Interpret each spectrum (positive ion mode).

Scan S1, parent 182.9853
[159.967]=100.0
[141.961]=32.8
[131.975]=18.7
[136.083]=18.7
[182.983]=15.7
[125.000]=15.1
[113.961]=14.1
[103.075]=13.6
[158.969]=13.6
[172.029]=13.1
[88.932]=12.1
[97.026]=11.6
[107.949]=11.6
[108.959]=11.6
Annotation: Likely inorganic or metal-containing ion. This scan alone may not settle the call. Elutes at 0.5 min.

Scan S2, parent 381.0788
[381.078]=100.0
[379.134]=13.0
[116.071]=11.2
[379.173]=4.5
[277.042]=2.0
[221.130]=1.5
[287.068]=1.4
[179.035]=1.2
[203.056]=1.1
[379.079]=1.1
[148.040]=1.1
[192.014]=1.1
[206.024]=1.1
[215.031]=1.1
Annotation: Best ion formula, uncertain: C12H22KO11+. Another ion of the same compound would help confirm this. Elutes at 0.3 min.

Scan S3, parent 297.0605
[105.034]=100.0 = C7H5O+
[297.064]=16.9
[249.057]=11.7
[106.044]=10.3
[279.036]=9.2
[74.978]=8.0
[107.055]=7.5
[177.079]=7.5
[191.023]=7.5
[295.054]=7.5
[239.124]=7.2
[97.105]=6.6
[229.992]=6.6
[263.069]=6.6
Annotation: C13H13O8+; most likely C13H12O8 as [M+H]+. No structure assigned. This scan alone may not settle the call. Elutes at 0.9 min.
Chance of each structure for C13H12O8 [M+H]+: 2-(2-benzoyloxy-2-oxoethyl)-2-hydroxybutanedioic acid, O=C(O)CC(O)(CC(=O)OC(=O)c1ccccc1)C(=O)O (0.08) | 2-benzoyloxypropane-1,2,3-tricarboxylic acid, O=C(O)CC(CC(=O)O)(OC(=O)c1ccccc1)C(=O)O (0.05) | none of these (0.87)

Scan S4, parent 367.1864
[367.186]=100.0 = precursor
[160.076]=12.5 = C10H10NO+
[322.129]=12.1 = C16H20NO6+
[177.056]=3.9
[365.104]=2.3
[127.083]=1.7
[328.027]=1.7
[237.109]=1.4 = C8H17N2O6+
[350.230]=1.4
[177.024]=1.4
[333.021]=1.4
[249.057]=1.3
[160.099]=1.2
[207.137]=1.2 = C13H19O2+
Annotation: C18H27N2O6+; most likely C18H26N2O6 as [M+H]+. No structure assigned. This scan alone may not settle the call. Elutes at 0.7 min.
Chance of each structure for C18H26N2O6 [M+H]+: CN(C)CCc1c[nH]c2ccc(OC3OC(CO)C(O)C(O)C3O)cc12 (0.48) | CN(C)CCc1c[nH]c2cc(OC3OC(CO)C(O)C(O)C3O)ccc12 (0.17) | none of these (0.35)

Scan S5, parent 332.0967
[105.033]=100.0 = C7H5O+
[297.064]=16.0
[279.048]=11.6 = C13H11O7+
[126.975]=9.7
[119.057]=8.5
[143.122]=8.3
[315.065]=7.3
[285.282]=7.1
[86.102]=6.8
[150.084]=6.6
[177.055]=5.9 = C10H9O3+
[193.036]=5.9
[123.039]=5.7
[191.038]=5.7
Annotation: C13H18NO9+; most likely C13H14O9 as [M+NH4]+. No structure assigned. This scan alone may not settle the call. Elutes at 1.4 min.
Chance of each structure for C13H14O9 [M+NH4]+: 2-benzoyloxy-3,4,5-trihydroxyhexanedioic acid, O=C(OC(C(=O)O)C(O)C(O)C(O)C(=O)O)c1ccccc1 (0.45) | O=C(OC(C(O)C(=O)O)C(O)C(O)C(=O)O)c1ccccc1 (in silico) (0.04) | none of these (0.51)

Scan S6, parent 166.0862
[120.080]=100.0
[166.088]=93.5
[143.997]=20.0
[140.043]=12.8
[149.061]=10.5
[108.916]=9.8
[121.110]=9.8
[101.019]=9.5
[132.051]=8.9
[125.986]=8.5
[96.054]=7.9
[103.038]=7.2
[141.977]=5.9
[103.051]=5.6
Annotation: Ranked ion formulas (unconfirmed): C9H12NO2+ (20% of fragment height). Losses from the precursor: CH2O2 to 120.080. Elutes at 0.8 min.

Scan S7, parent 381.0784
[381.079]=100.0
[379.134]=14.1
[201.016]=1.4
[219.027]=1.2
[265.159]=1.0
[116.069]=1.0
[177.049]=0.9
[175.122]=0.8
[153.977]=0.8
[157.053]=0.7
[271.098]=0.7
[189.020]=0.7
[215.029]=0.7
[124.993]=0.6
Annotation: Best ion formula, uncertain: C12H22KO11+. Another ion of the same compound would help confirm this. Elutes at 0.3 min.

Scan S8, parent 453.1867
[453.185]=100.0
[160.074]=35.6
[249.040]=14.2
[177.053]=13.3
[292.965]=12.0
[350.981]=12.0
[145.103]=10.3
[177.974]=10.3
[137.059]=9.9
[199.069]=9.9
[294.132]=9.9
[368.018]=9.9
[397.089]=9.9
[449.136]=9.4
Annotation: Composition C21H29N2O9+; not identified further. This scan alone may not settle the call. Elutes at 1.3 min.

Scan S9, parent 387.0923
[177.054]=100.0 = C10H9O3+
[145.028]=31.8 = C9H5O2+
[178.058]=11.4
[149.062]=7.4
[371.232]=5.9
[223.129]=4.9
[209.143]=3.9
[146.030]=3.5
[118.039]=3.4
[129.104]=3.3
[151.040]=3.3
[387.088]=3.1 = precursor
[191.086]=2.9
[180.061]=2.7
Annotation: C16H19O11+; most likely C16H18O11 as [M+H]+. No structure assigned. This scan alone may not settle the call. Elutes at 1.3 min.
Chance of each structure for C16H18O11 [M+H]+: O-Feruloylgalactaric acid, COc1cc(C=CC(=O)OC(C(=O)O)C(O)C(O)C(O)C(=O)O)ccc1O (0.26) | none of these (0.74)

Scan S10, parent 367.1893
[367.187]=100.0 = precursor
[160.075]=24.8 = C10H10NO+
[322.130]=13.2 = C16H20NO6+
[143.067]=10.6
[255.998]=9.3
[334.026]=3.9
[253.046]=3.5 = C10H9N2O6+
Annotation: C18H27N2O6+; most likely C18H26N2O6 as [M+H]+. No structure assigned. This scan alone may not settle the call. Elutes at 0.7 min.
Chance of each structure for C18H26N2O6 [M+H]+: CN(C)CCc1c[nH]c2ccc(OC3OC(CO)C(O)C(O)C3O)cc12 (0.43) | CN(C)CCc1c[nH]c2cc(OC3OC(CO)C(O)C(O)C3O)ccc12 (0.15) | none of these (0.42)

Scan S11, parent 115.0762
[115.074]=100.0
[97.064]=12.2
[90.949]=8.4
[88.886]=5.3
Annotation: Best ion formula, uncertain: C6H11O2+. Elutes at 1.1 min.

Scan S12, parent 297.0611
[105.034]=100.0 = C7H5O+
[297.060]=31.9 = precursor
[123.046]=13.0
[136.064]=7.5
[107.043]=6.1
[281.156]=5.7
[251.056]=4.9 = C12H11O6+
[166.084]=4.5
[106.037]=3.6
[275.101]=3.6
[106.052]=3.5
[215.096]=3.5
[106.909]=3.4
[170.035]=3.1
Annotation: C13H13O8+; most likely C13H12O8 as [M+H]+. No structure assigned. This scan alone may not settle the call. Elutes at 1.2 min.
Chance of each structure for C13H12O8 [M+H]+: 2-(2-benzoyloxy-2-oxoethyl)-2-hydroxybutanedioic acid, O=C(O)CC(O)(CC(=O)OC(=O)c1ccccc1)C(=O)O (0.08) | 2-benzoyloxypropane-1,2,3-tricarboxylic acid, O=C(O)CC(CC(=O)O)(OC(=O)c1ccccc1)C(=O)O (0.05) | none of these (0.87)

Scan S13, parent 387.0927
[177.055]=100.0 = C10H9O3+
[145.027]=29.6 = C9H5O2+
[178.061]=12.3
[149.046]=6.4
[149.061]=6.3
[147.046]=5.7
[248.989]=4.1
[117.039]=3.9
[307.028]=3.7
[119.051]=3.6
[363.044]=3.2
[146.034]=3.0
[190.074]=2.9
[105.036]=2.1
Annotation: C16H19O11+; most likely C16H18O11 as [M+H]+. No structure assigned. This scan alone may not settle the call. Elutes at 1.5 min.
Chance of each structure for C16H18O11 [M+H]+: O-Feruloylgalactaric acid, COc1cc(C=CC(=O)OC(C(=O)O)C(O)C(O)C(O)C(=O)O)ccc1O (0.26) | none of these (0.74)

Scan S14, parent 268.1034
[136.062]=100.0 = C5H6N5+
[268.102]=52.1 = precursor
[136.928]=12.5
[167.152]=12.5
[231.032]=9.6
[87.082]=8.9 = C5H11O+
[222.998]=8.6
[154.947]=7.9
[193.039]=7.1
[209.000]=7.1
[253.121]=7.1
[161.057]=6.4
[208.865]=6.1
[100.992]=5.7
Annotation: Tentatively Adenosine, Nc1ncnc2c1ncn2C1OC(CO)C(O)C1O or a related isomer (C10H13N5O4, [M+H]+). Class: Purine nucleosides. This scan alone may not settle the call. Elutes at 0.5 min.
Chance of each structure for C10H13N5O4 [M+H]+: Adenosine, Nc1ncnc2c1ncn2C1OC(CO)C(O)C1O (0.34) | 2-(6-aminopurin-9-yl)-5-methoxyoxolane-3,4-diol, COC1OC(n2cnc3c(N)ncnc32)C(O)C1O (0.10) | none of these (0.56)

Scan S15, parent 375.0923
[127.039]=100.0 = C6H7O3+
[147.045]=18.9 = C9H7O2+
[163.038]=17.5 = C9H7O3+
[129.043]=5.7
[119.048]=5.5 = C8H7O+
[217.051]=5.5
[159.033]=4.9
[235.071]=4.7
[233.023]=4.1
[315.073]=4.1
[371.191]=4.1
[105.022]=3.9
[145.027]=3.9
[170.050]=3.9
Annotation: C15H19O11+; most likely C15H18O11 as [M+H]+. No structure assigned. This scan alone may not settle the call. Elutes at 1.1 min.
Chance of each structure for C15H18O11 [M+H]+: Cc1occc(=O)c1OC1OC(COC(=O)CC(=O)O)C(O)C(O)C1O (in silico) (0.18) | none of these (0.82)

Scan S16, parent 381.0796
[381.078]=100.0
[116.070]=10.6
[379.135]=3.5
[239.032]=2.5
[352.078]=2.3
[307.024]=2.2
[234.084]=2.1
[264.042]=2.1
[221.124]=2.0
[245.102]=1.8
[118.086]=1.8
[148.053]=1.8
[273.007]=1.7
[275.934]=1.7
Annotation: Best ion formula, uncertain: C12H22KO11+. Another ion of the same compound would help confirm this. Elutes at 0.3 min.

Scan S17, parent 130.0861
[130.086]=100.0 = precursor
[86.097]=18.5 = C5H12N+
[84.047]=9.4
[84.081]=8.3 = C5H10N+
[101.059]=7.5 = C5H9O2+
[87.967]=6.4
Annotation: C6H12NO2+; most likely C6H11NO2 as [M+H]+. No structure assigned. Elutes at 0.4 min.
Chance of each structure for C6H11NO2 [M+H]+: cyclopropyl(ethyl)carbamic acid, CCN(C(=O)O)C1CC1 (0.05) | 3,7-dioxa-9-azabicyclo[3.3.1]nonane, C1OCC2COCC1N2 (0.05) | none of these (0.90)

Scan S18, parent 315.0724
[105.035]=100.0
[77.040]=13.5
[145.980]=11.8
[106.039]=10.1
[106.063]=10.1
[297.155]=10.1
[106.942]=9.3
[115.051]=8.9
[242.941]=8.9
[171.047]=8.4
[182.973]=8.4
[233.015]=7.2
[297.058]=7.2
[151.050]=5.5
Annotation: Best ion formula, uncertain: C13H15O9+. Another ion of the same compound would help confirm this. Some main peaks are unassigned, so the spectrum may be mixed. Elutes at 0.5 min.

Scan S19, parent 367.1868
[367.187]=100.0 = precursor
[160.075]=13.5 = C10H10NO+
[322.133]=10.2
[205.133]=7.7 = C12H17N2O+
[365.123]=4.2
[130.055]=3.1
[133.063]=3.1 = C9H9O+
[160.984]=2.8
[259.016]=2.4
[323.183]=2.2
[177.058]=2.2
[323.120]=2.2 = C15H19N2O6+
[305.030]=2.0
[176.068]=1.9
Annotation: C18H27N2O6+; most likely C18H26N2O6 as [M+H]+. No structure assigned. This scan alone may not settle the call. Elutes at 0.7 min.
Chance of each structure for C18H26N2O6 [M+H]+: CN(C)CCc1c[nH]c2ccc(OC3OC(CO)C(O)C(O)C3O)cc12 (0.48) | CN(C)CCc1c[nH]c2cc(OC3OC(CO)C(O)C(O)C3O)ccc12 (0.17) | none of these (0.35)

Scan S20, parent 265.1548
[265.155]=100.0 = precursor
[177.055]=63.8 = C10H9O3+ feruloyl acylium
[145.026]=17.2
[178.058]=16.8
[248.118]=14.3
[249.124]=11.5 = C13H17N2O3+
[177.010]=10.0
[149.060]=9.0 = C9H9O2+ (*C=Cc1ccc(O)c(OC)c1)
[203.056]=7.9
[117.033]=6.8 = C8H5O+
[221.976]=6.5
[250.948]=6.5
[89.105]=5.0
Annotation: Likely Feruloylputrescine, COc1cc(C=CC(=O)NCCCCN)ccc1O (C14H20N2O3, [M+H]+). This scan alone may not settle the call. Elutes at 1.2 min.
Chance of each structure for C14H20N2O3 [M+H]+: Feruloylputrescine, COc1cc(C=CC(=O)NCCCCN)ccc1O (0.76) | COc1ccc(C=CC(=O)NCCCCN)cc1O (0.09) | none of these (0.15)

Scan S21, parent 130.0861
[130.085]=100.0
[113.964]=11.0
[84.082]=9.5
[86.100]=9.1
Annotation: C6H12NO2+; most likely C6H11NO2 as [M+H]+. No structure assigned. Elutes at 0.4 min.

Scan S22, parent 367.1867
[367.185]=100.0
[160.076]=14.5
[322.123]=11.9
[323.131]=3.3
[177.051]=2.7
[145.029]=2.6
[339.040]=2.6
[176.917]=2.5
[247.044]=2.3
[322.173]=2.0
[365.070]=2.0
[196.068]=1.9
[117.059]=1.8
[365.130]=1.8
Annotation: Composition C18H27N2O6+; not identified further. This scan alone may not settle the call. Elutes at 0.7 min.

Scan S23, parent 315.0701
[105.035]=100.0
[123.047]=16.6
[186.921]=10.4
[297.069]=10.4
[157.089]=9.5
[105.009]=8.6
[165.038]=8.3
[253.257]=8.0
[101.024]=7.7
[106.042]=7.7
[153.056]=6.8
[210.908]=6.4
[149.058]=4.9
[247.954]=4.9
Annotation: Composition C13H15O9+; not identified further. Another ion of the same compound would help confirm this. Some main peaks are unassigned, so the spectrum may be mixed. Elutes at 1.1 min.

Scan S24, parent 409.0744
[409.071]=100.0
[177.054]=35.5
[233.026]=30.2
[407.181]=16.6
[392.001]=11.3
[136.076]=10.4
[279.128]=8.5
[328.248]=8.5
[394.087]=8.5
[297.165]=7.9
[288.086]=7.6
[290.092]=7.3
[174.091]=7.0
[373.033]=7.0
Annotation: Best ion formula, uncertain: C16H18NaO11+. This scan alone may not settle the call. Elutes at 1.4 min.

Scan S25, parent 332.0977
[105.035]=100.0 = C7H5O+
[297.061]=27.6 = C13H13O8+
[121.028]=22.2 = C7H5O2+
[276.961]=15.2
[221.987]=14.8 = C5H4NO9+
[147.027]=13.2 = C5H7O5+
[230.034]=12.8
[280.042]=11.5 = C12H10NO7+
[321.009]=11.1
[201.084]=10.3
[257.081]=10.3
[281.050]=10.3
[297.134]=10.3
[307.070]=10.3
Annotation: C13H18NO9+; most likely C13H14O9 as [M+NH4]+. No structure assigned. This scan alone may not settle the call. Elutes at 1.4 min.
Chance of each structure for C13H14O9 [M+NH4]+: 2-benzoyloxy-3,4,5-trihydroxyhexanedioic acid, O=C(OC(C(=O)O)C(O)C(O)C(O)C(=O)O)c1ccccc1 (0.45) | O=C(OC(C(O)C(=O)O)C(O)C(O)C(=O)O)c1ccccc1 (in silico) (0.04) | none of these (0.51)

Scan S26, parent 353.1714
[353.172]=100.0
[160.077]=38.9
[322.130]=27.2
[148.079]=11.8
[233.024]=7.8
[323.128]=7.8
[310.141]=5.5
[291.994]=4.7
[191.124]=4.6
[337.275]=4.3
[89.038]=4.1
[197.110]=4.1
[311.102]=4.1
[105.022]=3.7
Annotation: Best ion formula, uncertain: C17H25N2O6+. This scan alone may not settle the call. Elutes at 0.6 min.

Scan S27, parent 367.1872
[367.187]=100.0 = precursor
[322.130]=20.1 = C16H20NO6+
[160.076]=15.2 = C10H10NO+
[161.081]=12.6 = C7H13O4+
[303.126]=10.4
[155.085]=9.7 = C12H11+
[323.129]=9.7
[346.878]=8.6
[177.050]=7.8 = C5H9N2O5+
[322.098]=7.8
[325.285]=7.4
[361.004]=7.1
[243.050]=6.7
[134.828]=5.2
Annotation: C18H27N2O6+; most likely C18H26N2O6 as [M+H]+. No structure assigned. This scan alone may not settle the call. Elutes at 0.8 min.
Chance of each structure for C18H26N2O6 [M+H]+: CN(C)CCc1c[nH]c2ccc(OC3OC(CO)C(O)C(O)C3O)cc12 (0.48) | CN(C)CCc1c[nH]c2cc(OC3OC(CO)C(O)C(O)C3O)ccc12 (0.17) | none of these (0.35)

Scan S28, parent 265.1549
[177.055]=100.0 = C10H9O3+ feruloyl acylium
[265.155]=86.1 = precursor
[178.055]=6.7
[145.030]=6.3
[179.062]=4.8
[248.130]=4.5
[191.056]=3.2
[166.084]=2.4
[117.033]=2.3
[186.996]=2.3
[243.157]=2.0
Annotation: Likely Feruloylputrescine, COc1cc(C=CC(=O)NCCCCN)ccc1O (C14H20N2O3, [M+H]+). Class: Cinnamic acids and derivatives. This scan alone may not settle the call. Elutes at 1.3 min.
Chance of each structure for C14H20N2O3 [M+H]+: Feruloylputrescine, COc1cc(C=CC(=O)NCCCCN)ccc1O (0.74) | none of these (0.26)

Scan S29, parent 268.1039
[136.061]=100.0 = C5H6N5+
[268.104]=33.6 = precursor
[178.060]=16.6 = C8H8N3O2+
[150.055]=13.8 = C8H8NO2+
[137.059]=9.1
[182.012]=8.7
[136.911]=8.3
[203.053]=8.3
[221.010]=7.5
[248.965]=6.7
[243.876]=6.3
Annotation: Best ion formula, uncertain: C10H14N5O4+. Elutes at 0.6 min.
Chance of each structure for C10H13N5O4 [M+H]+: 2-(6-aminopurin-9-yl)-5-methoxyoxolane-3,4-diol, COC1OC(n2cnc3c(N)ncnc32)C(O)C1O (0.14) | 2-(hydroxymethyl)-5-(2-imino-1H-purin-9-yl)oxolane-3,4-diol, N=c1nc2c(c[nH]1)ncn2C1OC(CO)C(O)C1O (0.04) | Adenosine, Nc1ncnc2c1ncn2C1OC(CO)C(O)C1O (0.03) | none of these (0.79)

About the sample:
Species: Citrus sinensis
Instrument: maXis 4G
Material: leaf
Extract: ethanol (100%)
Dataset: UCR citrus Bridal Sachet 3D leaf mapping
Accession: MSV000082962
